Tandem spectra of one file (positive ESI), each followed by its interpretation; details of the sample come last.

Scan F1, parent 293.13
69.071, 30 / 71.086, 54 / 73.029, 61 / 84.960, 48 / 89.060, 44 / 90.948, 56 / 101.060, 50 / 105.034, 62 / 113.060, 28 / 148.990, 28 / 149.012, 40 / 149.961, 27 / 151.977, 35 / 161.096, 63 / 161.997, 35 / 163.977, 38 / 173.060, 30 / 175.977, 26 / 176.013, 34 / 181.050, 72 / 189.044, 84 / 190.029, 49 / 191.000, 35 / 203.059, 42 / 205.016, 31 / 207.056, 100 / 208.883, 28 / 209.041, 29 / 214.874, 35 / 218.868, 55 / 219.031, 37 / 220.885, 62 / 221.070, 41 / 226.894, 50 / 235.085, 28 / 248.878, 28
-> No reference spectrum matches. No confident formula. Small ions: 113.060 C6H9O2+, 101.060 C5H9O2+, 89.060 C4H9O2+, 73.029 C3H5O2+, 71.086 C5H11+, 69.071 C5H9+. tR 2.8 min.

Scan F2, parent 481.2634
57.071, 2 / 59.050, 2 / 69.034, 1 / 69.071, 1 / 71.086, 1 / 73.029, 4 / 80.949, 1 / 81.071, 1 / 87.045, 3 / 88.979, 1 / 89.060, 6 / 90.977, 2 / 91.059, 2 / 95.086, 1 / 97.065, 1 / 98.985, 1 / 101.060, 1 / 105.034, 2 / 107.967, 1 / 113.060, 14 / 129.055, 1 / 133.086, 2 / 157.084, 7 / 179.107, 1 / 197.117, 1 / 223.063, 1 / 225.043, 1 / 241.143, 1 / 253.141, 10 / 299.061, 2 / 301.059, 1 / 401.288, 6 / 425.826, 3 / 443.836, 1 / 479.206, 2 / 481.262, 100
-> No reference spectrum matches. No confident formula. Small ions: 113.060 C6H9O2+, 101.060 C5H9O2+, 97.065 C6H9O+, 95.086 C7H11+, 89.060 C4H9O2+, 87.045 C4H7O2+, 81.071 C6H9+, 73.029 C3H5O2+, 71.086 C5H11+, 69.071 C5H9+, 69.034 C4H5O+, 59.050 C3H7O+, 57.071 C4H9+. tR 2.7 min.

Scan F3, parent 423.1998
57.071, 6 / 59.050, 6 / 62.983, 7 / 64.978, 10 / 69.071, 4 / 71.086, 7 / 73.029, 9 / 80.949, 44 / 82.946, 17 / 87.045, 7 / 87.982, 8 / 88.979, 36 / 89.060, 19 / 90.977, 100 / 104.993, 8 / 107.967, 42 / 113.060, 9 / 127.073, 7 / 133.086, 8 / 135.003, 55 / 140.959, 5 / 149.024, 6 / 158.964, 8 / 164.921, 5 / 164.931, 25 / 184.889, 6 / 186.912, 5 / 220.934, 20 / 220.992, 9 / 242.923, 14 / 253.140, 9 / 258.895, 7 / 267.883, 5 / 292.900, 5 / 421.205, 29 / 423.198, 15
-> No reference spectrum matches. No confident formula. Small ions: 113.060 C6H9O2+, 89.060 C4H9O2+, 87.045 C4H7O2+, 73.029 C3H5O2+, 71.086 C5H11+, 59.050 C3H7O+, 57.071 C4H9+. tR 2.4 min.

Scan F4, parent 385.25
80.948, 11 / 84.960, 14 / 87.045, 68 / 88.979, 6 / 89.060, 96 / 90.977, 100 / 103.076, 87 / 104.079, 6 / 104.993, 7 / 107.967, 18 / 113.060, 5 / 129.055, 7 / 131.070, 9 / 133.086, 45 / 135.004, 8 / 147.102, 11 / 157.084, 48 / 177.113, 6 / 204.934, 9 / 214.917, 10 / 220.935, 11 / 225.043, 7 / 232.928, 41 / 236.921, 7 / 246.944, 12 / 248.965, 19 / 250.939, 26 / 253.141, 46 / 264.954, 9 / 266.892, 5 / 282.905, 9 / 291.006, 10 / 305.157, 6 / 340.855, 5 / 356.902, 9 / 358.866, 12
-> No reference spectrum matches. No confident formula. Small ions: 113.060 C6H9O2+, 103.076 C5H11O2+, 89.060 C4H9O2+, 87.045 C4H7O2+. tR 2.5 min.

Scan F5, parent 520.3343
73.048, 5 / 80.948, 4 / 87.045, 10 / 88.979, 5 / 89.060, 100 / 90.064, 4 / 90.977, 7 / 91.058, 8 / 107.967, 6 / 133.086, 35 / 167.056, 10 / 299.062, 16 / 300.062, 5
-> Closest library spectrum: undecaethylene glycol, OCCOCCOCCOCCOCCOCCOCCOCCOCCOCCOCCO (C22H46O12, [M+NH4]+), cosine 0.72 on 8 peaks; too weak to name it. No confident formula. Small ions: 89.060 C4H9O2+, 87.045 C4H7O2+. tR 2.4 min.

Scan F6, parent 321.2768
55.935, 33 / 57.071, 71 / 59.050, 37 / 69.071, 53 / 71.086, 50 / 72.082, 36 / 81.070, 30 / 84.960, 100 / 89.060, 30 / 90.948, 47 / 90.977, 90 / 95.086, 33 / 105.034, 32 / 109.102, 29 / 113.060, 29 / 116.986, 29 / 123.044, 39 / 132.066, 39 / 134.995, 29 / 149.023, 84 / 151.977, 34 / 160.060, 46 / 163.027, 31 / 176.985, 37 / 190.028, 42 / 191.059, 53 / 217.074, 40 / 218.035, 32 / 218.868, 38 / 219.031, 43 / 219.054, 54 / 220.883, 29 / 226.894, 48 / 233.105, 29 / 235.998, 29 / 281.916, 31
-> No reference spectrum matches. No confident formula. Small ions: 113.060 C6H9O2+, 109.102 C8H13+, 95.086 C7H11+, 89.060 C4H9O2+, 81.070 C6H9+, 72.082 C4H10N+, 71.086 C5H11+, 69.071 C5H9+, 59.050 C3H7O+, 57.071 C4H9+. tR 2.6 min.

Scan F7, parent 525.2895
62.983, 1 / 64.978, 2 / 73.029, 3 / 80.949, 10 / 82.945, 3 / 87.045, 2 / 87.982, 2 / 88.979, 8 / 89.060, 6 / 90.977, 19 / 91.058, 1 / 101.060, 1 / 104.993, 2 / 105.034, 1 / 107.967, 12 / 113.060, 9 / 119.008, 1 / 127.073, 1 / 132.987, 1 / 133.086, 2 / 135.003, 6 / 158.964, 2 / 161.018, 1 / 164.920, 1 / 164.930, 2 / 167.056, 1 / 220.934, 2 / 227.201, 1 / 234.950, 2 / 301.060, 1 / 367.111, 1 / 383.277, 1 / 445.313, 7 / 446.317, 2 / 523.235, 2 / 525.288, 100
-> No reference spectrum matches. No confident formula. Small ions: 113.060 C6H9O2+, 101.060 C5H9O2+, 89.060 C4H9O2+, 87.045 C4H7O2+, 73.029 C3H5O2+. tR 2.4 min.

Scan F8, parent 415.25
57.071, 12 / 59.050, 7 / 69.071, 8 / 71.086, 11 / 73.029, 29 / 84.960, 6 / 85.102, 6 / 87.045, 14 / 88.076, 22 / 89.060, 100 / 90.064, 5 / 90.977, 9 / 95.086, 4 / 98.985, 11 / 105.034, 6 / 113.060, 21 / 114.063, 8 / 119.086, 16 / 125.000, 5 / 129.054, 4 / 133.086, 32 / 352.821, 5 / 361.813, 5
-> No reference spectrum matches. No confident formula. Small ions: 119.086 C9H11+, 113.060 C6H9O2+, 89.060 C4H9O2+, 88.076 C4H10NO+, 87.045 C4H7O2+, 85.102 C6H13+, 73.029 C3H5O2+, 71.086 C5H11+, 69.071 C5H9+, 59.050 C3H7O+, 57.071 C4H9+. tR 2.7 min.

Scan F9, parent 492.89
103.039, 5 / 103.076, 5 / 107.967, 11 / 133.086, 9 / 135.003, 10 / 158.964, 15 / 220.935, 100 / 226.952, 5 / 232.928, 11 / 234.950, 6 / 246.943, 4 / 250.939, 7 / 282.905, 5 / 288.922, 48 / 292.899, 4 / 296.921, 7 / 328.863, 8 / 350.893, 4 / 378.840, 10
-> Likely inorganic or metal-containing ion. tR 2.6 min.

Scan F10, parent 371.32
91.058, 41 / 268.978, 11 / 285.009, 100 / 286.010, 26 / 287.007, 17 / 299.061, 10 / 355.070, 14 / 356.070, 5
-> Likely siloxane background ion. A better scan would help confirm this. tR 2.7 min.

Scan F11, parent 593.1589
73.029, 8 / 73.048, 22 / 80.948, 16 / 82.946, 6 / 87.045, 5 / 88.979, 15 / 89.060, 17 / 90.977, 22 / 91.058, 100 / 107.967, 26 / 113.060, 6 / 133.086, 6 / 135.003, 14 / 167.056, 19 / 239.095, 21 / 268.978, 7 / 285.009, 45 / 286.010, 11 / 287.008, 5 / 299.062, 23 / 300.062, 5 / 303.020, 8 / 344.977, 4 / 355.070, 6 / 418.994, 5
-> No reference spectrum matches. No confident formula. Small ions: 113.060 C6H9O2+, 89.060 C4H9O2+, 87.045 C4H7O2+, 73.029 C3H5O2+. tR 2.3 min.

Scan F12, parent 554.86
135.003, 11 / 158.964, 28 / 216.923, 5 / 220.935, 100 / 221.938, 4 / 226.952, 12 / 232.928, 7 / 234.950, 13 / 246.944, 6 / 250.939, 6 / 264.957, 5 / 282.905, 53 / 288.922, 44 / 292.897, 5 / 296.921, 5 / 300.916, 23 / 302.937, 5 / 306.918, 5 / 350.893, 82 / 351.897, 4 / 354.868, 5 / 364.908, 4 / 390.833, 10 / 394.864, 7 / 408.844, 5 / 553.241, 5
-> Likely inorganic or metal-containing ion. tR 2.6 min.

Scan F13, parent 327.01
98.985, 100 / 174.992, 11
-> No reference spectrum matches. No confident formula. tR 2.5 min.

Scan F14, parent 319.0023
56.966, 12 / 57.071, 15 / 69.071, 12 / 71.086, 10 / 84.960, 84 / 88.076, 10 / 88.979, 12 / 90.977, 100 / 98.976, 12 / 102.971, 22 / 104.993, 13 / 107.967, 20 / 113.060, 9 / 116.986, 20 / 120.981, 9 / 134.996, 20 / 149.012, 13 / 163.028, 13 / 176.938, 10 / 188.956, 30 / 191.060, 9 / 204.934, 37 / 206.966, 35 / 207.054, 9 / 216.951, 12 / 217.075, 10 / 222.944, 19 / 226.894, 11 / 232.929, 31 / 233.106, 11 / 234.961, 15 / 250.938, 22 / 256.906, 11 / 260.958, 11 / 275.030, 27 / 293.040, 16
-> Likely inorganic or metal-containing ion. tR 2.5 min.

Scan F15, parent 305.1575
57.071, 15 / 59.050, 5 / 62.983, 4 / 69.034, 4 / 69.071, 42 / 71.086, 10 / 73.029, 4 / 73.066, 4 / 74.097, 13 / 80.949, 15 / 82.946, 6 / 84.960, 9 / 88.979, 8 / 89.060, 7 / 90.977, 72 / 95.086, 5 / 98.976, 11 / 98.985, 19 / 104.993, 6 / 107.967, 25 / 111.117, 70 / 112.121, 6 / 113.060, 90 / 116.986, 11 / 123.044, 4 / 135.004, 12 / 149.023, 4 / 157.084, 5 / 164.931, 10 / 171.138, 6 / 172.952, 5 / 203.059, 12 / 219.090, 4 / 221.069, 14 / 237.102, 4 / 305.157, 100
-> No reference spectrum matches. No confident formula. Small ions: 113.060 C6H9O2+, 111.117 C8H15+, 95.086 C7H11+, 89.060 C4H9O2+, 74.097 C4H12N+, 71.086 C5H11+, 69.071 C5H9+, 59.050 C3H7O+, 57.071 C4H9+. tR 2.4 min.

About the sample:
Sample origin: Theonella swinhoei
Acquired on: Q Exactive
Preparation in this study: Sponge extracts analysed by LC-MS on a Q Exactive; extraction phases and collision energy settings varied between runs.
Project: Theonella swinhoei (white chemotype)
